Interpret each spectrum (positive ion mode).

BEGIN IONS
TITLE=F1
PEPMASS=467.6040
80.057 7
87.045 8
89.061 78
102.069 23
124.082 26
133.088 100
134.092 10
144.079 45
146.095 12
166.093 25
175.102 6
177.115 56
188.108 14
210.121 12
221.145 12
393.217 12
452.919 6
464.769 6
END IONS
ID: By mass alone: 146.095 C10H12N+. RT 257 s.

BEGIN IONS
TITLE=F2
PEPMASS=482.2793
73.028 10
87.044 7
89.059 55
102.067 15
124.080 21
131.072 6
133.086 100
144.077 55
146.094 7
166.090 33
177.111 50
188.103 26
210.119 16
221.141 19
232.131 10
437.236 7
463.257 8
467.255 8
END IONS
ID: By mass alone: 89.059 C4H9O2+, 87.044 C4H7O2+, 73.028 C3H5O2+. RT 258 s.

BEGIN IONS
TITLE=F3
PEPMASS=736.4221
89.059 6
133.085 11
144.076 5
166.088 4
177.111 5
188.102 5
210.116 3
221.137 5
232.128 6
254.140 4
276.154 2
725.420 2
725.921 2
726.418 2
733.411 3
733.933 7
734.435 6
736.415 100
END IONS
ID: By mass alone: 89.059 C4H9O2+. RT 259 s.

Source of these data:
Organism: Homo sapiens
Acquired on: maXis
This injection: clinical group: ulcerative colitis; material: feces
Title: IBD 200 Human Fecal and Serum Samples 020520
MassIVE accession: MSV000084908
